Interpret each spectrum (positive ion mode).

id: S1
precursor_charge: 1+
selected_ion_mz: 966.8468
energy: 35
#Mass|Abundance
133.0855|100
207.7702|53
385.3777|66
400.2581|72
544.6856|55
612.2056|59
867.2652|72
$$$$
Likely formula C62H108O6 ([M+NH4]+, ion C62H112NO6+). Elutes at 12.3 min.

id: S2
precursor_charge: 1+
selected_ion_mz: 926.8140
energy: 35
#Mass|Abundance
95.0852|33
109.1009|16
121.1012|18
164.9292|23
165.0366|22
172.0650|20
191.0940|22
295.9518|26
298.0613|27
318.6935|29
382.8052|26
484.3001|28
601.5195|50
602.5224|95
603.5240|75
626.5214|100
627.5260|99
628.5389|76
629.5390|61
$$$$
Fragments: 601.5195 C39H69O4+, 121.1012 C9H13+, 109.1009 C8H13+, 95.0852 C7H11+. The ion is C59H108NO6+. Elutes at 12.1 min.

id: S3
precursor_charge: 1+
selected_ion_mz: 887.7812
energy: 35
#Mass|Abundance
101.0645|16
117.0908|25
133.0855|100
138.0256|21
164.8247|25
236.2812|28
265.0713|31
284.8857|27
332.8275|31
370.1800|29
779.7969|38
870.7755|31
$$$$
Best ion formula, uncertain: C55H103N2O6+. This ion alone may not settle the call. Elutes at 12.1 min.

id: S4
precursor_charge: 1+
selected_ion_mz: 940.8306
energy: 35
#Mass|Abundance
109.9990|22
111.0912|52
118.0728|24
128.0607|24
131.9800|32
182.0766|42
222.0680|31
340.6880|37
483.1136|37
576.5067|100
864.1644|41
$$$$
Best ion formula, uncertain: C60H110NO6+. Elutes at 12.1 min.

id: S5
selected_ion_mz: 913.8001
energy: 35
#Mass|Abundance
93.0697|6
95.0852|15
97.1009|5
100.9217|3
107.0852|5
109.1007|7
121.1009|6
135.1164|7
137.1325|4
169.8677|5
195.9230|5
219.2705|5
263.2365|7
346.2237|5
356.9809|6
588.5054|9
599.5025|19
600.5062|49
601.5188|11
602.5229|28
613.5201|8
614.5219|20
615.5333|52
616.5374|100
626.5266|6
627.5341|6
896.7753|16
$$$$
The ion is C58H106NO6+. The selected precursor is its M+1 isotope peak. Elutes at 12.2 min.

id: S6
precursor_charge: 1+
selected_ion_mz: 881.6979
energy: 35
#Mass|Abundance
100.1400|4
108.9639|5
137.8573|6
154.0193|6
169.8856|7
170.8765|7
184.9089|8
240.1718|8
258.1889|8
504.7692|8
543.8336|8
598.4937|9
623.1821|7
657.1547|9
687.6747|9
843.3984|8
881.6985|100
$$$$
The ion is C54H98KO6+. This ion alone may not settle the call. Elutes at 12.3 min.

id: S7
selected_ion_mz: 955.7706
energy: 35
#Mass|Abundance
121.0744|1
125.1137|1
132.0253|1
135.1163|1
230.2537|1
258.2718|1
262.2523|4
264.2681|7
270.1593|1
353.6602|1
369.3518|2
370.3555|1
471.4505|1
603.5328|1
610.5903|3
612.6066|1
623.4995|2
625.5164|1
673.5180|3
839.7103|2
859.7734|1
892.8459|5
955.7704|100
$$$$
Best ion formula, uncertain: C61H104NaO6+. This scan alone may not settle the call. The spectrum may be mixed. Elutes at 12.3 min.

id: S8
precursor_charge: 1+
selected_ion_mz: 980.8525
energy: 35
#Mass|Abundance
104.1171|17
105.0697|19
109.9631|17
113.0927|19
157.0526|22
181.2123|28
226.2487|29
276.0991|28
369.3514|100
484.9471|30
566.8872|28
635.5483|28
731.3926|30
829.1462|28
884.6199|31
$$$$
Best ion formula, uncertain: C63H112NO6+. The selected precursor is its M+2 isotope peak. Elutes at 12.2 min.

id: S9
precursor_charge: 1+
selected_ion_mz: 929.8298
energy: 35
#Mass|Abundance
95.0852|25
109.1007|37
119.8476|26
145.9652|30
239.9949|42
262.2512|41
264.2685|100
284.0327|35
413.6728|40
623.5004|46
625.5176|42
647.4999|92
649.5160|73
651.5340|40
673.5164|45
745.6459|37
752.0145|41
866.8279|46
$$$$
Best ion formula, uncertain: C58H109N2O6+. This ion alone may not settle the call. The spectrum may be mixed. Elutes at 12.2 min.

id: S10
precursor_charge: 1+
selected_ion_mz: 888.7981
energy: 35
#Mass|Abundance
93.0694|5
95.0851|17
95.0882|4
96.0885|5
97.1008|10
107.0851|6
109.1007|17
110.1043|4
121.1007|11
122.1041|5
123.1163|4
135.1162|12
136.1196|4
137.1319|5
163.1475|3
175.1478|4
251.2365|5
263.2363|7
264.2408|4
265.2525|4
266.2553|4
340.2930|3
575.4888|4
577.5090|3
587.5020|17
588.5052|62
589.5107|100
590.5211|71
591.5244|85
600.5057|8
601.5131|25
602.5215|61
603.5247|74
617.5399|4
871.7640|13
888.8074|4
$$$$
Peaks explained: 587.5020 C38H67O4+, 95.0851 C7H11+. The ion is C56H106NO6+. Elutes at 12.2 min.

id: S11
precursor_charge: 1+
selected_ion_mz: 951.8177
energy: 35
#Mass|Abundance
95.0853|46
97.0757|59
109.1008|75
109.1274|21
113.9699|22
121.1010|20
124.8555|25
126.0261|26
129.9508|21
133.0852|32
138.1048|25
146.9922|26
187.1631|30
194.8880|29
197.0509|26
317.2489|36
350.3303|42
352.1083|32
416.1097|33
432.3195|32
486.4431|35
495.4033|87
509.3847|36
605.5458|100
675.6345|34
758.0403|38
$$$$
Best ion formula, uncertain: C61H108NO6+. The selected precursor is its M+1 isotope peak. Elutes at 12.1 min.

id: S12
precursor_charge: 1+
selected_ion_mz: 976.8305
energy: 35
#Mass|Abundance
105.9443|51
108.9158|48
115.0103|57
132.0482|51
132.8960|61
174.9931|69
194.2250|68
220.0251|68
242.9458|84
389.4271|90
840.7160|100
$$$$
Best ion formula, uncertain: C63H110NO6+. Some main peaks are unassigned, so the spectrum may be mixed. Elutes at 12.1 min.

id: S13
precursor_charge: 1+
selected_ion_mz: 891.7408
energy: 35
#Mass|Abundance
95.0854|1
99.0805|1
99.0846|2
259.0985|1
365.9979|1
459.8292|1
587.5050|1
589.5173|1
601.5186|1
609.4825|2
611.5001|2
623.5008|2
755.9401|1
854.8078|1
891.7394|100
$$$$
Peaks explained: 609.4825 C38H66NaO4+, 601.5186 C39H69O4+, 589.5173 C38H69O4+, 99.0805 C6H11O+. Best ion formula, uncertain: C56H100NaO6+. Elutes at 12.2 min.

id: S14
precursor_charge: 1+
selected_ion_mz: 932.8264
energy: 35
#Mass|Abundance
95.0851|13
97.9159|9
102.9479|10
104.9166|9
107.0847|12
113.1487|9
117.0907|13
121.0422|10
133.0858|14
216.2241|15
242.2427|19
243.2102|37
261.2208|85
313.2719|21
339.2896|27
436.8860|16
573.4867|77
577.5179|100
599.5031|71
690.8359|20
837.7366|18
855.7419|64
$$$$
Best ion formula, uncertain: C58H110NO7+. This ion alone may not settle the call. Estimated probability 0.54. Elutes at 12.2 min.

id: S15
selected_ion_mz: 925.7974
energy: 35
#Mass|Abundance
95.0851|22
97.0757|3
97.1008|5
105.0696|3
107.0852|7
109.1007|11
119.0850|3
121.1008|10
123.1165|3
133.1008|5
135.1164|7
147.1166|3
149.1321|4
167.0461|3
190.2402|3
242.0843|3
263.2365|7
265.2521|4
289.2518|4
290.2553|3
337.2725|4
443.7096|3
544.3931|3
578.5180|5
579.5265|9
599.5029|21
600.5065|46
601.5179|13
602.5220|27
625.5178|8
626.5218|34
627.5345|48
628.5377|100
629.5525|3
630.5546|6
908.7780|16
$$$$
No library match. Formula: undetermined. Low-mass fragments fit 135.1164 C10H15+, 121.1008 C9H13+, 109.1007 C8H13+, 107.0852 C8H11+, 95.0851 C7H11+. Elutes at 12.1 min.

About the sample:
Sample origin: Homo sapiens
Mass spectrometer: Obitrap ID-X Tribrid
Study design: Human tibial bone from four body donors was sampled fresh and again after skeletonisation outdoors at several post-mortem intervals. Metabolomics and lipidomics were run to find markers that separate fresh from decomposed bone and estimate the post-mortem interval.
Sample metadata: time: 2-10 days (fresh, pre-placement); clinical group: deceased body donor; decomposition stage: Fresh; material: tibial bone; method: reversed-phase C18, positive ESI, lipidomics
Project: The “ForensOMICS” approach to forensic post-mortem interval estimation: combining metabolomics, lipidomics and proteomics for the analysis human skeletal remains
